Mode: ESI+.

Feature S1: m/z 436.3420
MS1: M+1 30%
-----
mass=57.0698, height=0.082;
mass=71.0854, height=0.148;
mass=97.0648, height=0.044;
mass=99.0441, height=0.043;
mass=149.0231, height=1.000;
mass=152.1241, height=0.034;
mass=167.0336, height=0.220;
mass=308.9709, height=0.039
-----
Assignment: Ion C26H46NO4+, likely [M+NH4]+ of C26H42O4; structure open. Class: Benzene and substituted derivatives. Confidence 0.92. Retention 4.8 min. Energy setting: 30.
Fragment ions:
  167.0336 C8H7O4+
  149.0231 C8H5O3+
  99.0441 C5H7O2+
  97.0648 C6H9O+
  71.0854 C5H11+
  57.0698 C4H9+
Ranked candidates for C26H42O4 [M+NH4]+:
  Dinonyl phthalate, CCCCCCCCCOC(=O)c1ccccc1C(=O)OCCCCCCCCC 0.11
  Octyl decyl phthalate, CCCCCCCCCCOC(=O)c1ccccc1C(=O)OCCCCCCCC 0.05
  1-O-heptyl 2-O-undecyl benzene-1,2-dicarboxylate, CCCCCCCCCCCOC(=O)c1ccccc1C(=O)OCCCCCCC 0.04
  bis(2-ethylheptyl) benzene-1,2-dicarboxylate, CCCCCC(CC)COC(=O)c1ccccc1C(=O)OCC(CC)CCCCC 0.03
  not listed 0.77

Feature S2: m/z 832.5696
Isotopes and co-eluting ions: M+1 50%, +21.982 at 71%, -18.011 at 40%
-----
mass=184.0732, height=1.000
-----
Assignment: Best ion formula, uncertain: C44H83NO11P+. Class: Glycerophospholipids. Confidence 0.72. Retention 4.8 min. Energy setting: 30.
Fragment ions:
  184.0732 C5H15NO4P+
Ranked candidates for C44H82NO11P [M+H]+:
  p-isopgf2-pc, CCCCCCCCCCCCCCCC(=O)OCC(COP(=O)([O-])OCC[N+](C)(C)C)OC(=O)CCCC=CCC1C(O)CC(O)C1C=CC(O)CCCCC 0.10
  CCCCCCCCCCCCCCCC(=O)OC(COC(=O)CCCCCCC1C(O)CC(=O)C1C=CC(O)CCCCC)COP(=O)([O-])OCC[N+](C)(C)C 0.03
  not listed 0.87

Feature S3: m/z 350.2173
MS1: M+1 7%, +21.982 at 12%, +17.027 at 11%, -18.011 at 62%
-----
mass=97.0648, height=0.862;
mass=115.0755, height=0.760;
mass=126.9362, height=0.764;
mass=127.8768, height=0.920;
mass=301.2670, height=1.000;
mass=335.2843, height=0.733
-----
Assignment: Best ion formula, uncertain: C16H32NO7+. A better scan would help confirm this. Much of the strong signal is not assigned to this ion. Retention 4.8 min. Energy setting: 30.

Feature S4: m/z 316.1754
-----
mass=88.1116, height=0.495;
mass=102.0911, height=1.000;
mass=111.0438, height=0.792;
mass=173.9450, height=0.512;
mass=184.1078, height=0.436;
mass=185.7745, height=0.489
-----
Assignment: Best ion formula, uncertain: C15H26NO6+. Confidence 0.69. The spectrum may be mixed. Retention 4.8 min. Energy setting: 30.
Fragment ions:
  111.0438 C6H7O2+
  102.0911 C5H12NO+
  88.1116 C5H14N+

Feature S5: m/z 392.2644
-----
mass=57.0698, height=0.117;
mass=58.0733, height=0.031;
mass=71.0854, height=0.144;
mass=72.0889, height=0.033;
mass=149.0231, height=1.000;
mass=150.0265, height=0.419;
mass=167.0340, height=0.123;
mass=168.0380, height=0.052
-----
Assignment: Best ion formula, uncertain: C19H38NO7+. Another ion of the same compound would help confirm this. Confidence 0.63. The spectrum may be mixed. Retention 4.8 min. Energy setting: 30.
Fragment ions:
  167.0340 C8H7O4+
  149.0231 C8H5O3+
  71.0854 C5H11+
  57.0698 C4H9+

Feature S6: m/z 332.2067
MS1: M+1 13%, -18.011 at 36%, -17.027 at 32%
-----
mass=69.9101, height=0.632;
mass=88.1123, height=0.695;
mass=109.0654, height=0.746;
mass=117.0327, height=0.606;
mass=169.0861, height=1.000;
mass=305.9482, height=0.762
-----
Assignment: Best ion formula, uncertain: C16H30NO6+. Another ion of the same compound would help confirm this. Confidence 0.75. Retention 4.8 min. Energy setting: 30.
Fragment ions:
  169.0861 C9H13O3+ (loss of C7H17NO3)
  117.0327 C8H5O+
  109.0654 C7H9O+
  88.1123 C5H14N+

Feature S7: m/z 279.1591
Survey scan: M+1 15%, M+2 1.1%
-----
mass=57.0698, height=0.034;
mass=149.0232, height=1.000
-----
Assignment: Tentatively Dibutyl phthalate, CCCCOC(=O)c1ccccc1C(=O)OCCCC or a related isomer (C16H22O4, [M+H]+). Class: Benzene and substituted derivatives. Confidence 0.55. Retention 4.8 min. Energy setting: 30.
Fragment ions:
  149.0232 C8H5O3+ (loss of C8H18O)
Ranked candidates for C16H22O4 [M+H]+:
  Dibutyl phthalate, CCCCOC(=O)c1ccccc1C(=O)OCCCC 0.55
  Diisobutyl phthalate, CC(C)COC(=O)c1ccccc1C(=O)OCC(C)C 0.11
  not listed 0.34

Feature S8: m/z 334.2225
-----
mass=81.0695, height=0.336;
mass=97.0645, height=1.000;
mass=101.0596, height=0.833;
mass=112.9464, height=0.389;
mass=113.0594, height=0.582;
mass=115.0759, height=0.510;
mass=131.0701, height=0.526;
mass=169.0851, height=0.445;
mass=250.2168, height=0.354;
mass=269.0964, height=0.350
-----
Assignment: Ion C16H32NO6+, likely [M+NH4]+ of C16H28O6; structure open. Confidence 0.72. The spectrum may be mixed. Retention 4.8 min. Energy setting: 30.
Fragment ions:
  169.0851 C9H13O3+ (loss of C7H19NO3)
  131.0701 C6H11O3+
  115.0759 C6H11O2+
  113.0594 C6H9O2+
  101.0596 C5H9O2+
  97.0645 C6H9O+
  81.0695 C6H9+

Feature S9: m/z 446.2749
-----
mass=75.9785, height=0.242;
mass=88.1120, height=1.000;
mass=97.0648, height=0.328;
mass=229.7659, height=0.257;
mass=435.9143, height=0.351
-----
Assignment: Small ions: 97.0648 C6H9O+, 88.1120 C5H14N+. The spectrum may be mixed. Retention 4.8 min. Energy setting: 30.

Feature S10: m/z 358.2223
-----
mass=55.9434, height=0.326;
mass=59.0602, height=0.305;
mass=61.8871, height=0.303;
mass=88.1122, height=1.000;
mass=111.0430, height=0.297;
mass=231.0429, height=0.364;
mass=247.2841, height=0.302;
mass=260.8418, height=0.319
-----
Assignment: Best ion formula, uncertain: C18H32NO6+. A better scan would help confirm this. Much of the strong signal is not assigned to this ion. The spectrum may be mixed. Retention 4.8 min. Energy setting: 30.

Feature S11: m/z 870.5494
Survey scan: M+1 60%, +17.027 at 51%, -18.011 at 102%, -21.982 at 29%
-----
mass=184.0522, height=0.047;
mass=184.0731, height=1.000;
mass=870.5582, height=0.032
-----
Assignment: Best ion formula, uncertain: C46H81NO12P+. A better scan would help confirm this. Confidence 0.81. Retention 4.8 min. Energy setting: 30.
Fragment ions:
  184.0731 C5H15NO4P+

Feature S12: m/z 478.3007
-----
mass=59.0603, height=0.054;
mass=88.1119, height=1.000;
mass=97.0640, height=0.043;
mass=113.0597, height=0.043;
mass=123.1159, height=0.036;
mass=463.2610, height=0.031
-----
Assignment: Small ions: 88.1119 C5H14N+, 59.0603 C2H7N2+. The spectrum may be mixed. Retention 4.8 min. Energy setting: 30.

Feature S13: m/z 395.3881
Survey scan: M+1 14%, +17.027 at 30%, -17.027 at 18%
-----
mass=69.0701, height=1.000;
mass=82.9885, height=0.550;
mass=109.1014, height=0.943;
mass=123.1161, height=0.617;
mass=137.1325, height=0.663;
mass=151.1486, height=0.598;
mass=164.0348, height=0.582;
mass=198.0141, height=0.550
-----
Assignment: Tentatively the lipid FA 26:1 (C26H50O2, [M+H]+). Confidence 0.65. Retention 4.8 min. Energy setting: 30.
Fragment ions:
  151.1486 C11H19+
  137.1325 C10H17+
  123.1161 C9H15+
  109.1014 C8H13+
  69.0701 C5H9+

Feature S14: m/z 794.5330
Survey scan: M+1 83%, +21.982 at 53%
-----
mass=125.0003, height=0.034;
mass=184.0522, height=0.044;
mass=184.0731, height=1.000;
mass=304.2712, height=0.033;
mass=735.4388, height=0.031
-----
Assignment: Tentatively the lipid PC 36:6;O (C44H76NO9P, [M+H]+). Confidence 0.64. Retention 4.8 min. Energy setting: 30.
Fragment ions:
  184.0731 C5H15NO4P+

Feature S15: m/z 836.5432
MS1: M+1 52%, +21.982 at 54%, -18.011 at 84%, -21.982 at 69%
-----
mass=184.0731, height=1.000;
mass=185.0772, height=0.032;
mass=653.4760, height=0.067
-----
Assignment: Tentatively CCCc1oc(CCCCCCCCC(=O)OCC(COP(=O)([O-])OCC[N+](C)(C)C)OC(=O)CCCC=CCC=CCC=CCC=CCCCCCO)c(C)c1C or a related isomer (C46H78NO10P, [M+H]+). Class: Glycerophospholipids. Confidence 0.52. Retention 4.8 min. Energy setting: 30.
Fragment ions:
  184.0731 C5H15NO4P+

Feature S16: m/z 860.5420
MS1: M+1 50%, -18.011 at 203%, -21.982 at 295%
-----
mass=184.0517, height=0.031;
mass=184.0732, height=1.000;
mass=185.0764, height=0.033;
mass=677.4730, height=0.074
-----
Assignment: Best ion formula, uncertain: C46H80NNaO10P+. Another ion of the same compound would help confirm this. Confidence 0.64. Retention 4.8 min. Energy setting: 30.

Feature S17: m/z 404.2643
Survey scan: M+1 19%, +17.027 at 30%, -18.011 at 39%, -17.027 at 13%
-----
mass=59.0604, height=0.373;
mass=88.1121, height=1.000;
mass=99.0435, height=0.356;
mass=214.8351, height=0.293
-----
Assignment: Best ion formula, uncertain: C20H38NO7+. A better scan would help confirm this. Confidence 0.88. Retention 4.8 min. Energy setting: 30.
Fragment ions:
  99.0435 C5H7O2+
  88.1121 C5H14N+

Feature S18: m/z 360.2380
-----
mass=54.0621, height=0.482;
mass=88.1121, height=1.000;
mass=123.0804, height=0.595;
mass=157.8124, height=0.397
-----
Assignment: Best ion formula, uncertain: C18H34NO6+. A better scan would help confirm this. Confidence 0.88. The spectrum may be mixed. Retention 4.8 min. Energy setting: 30.
Fragment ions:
  123.0804 C8H11O+
  88.1121 C5H14N+

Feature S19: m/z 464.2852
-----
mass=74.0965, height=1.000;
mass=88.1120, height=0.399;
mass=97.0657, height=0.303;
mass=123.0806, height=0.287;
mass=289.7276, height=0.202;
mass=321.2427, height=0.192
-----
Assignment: Small ions: 123.0806 C8H11O+, 88.1120 C5H14N+, 74.0965 C4H12N+. The spectrum may be mixed. Retention 4.8 min. Energy setting: 30.

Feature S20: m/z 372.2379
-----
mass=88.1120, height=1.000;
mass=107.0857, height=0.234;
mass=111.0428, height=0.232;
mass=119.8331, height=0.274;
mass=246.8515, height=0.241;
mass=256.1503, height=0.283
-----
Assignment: Small ions: 107.0857 C8H11+, 88.1120 C5H14N+. The spectrum may be mixed. Retention 4.8 min. Energy setting: 30.

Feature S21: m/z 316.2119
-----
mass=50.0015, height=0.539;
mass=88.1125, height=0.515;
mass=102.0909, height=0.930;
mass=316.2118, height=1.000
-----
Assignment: Best ion formula, uncertain: C16H30NO5+. Confidence 0.54. The spectrum may be mixed. Retention 4.8 min. Energy setting: 30.
Fragment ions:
  316.2118 precursor
  102.0909 C5H12NO+
  88.1125 C5H14N+
  50.0015 C3N+

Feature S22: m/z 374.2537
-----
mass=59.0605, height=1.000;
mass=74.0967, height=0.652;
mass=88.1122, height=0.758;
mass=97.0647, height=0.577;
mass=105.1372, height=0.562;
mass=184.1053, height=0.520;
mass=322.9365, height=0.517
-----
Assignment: Best ion formula, uncertain: C19H36NO6+. A better scan would help confirm this. Much of the strong signal is not assigned to this ion. The spectrum may be mixed. Retention 4.8 min. Energy setting: 30.

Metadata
Organism or sample type: Caenorhabditis elegans
Acquired on: Thermo Orbitrap ID-X Tribrid
Material: whole worms (day 1 adults)
Time: day 1 adult
Medium: NGM plates with OP50, 51 mM NaCl
Method: positive mode lipidomics, C18
Genotype: osm-8(dr170) mutant
Run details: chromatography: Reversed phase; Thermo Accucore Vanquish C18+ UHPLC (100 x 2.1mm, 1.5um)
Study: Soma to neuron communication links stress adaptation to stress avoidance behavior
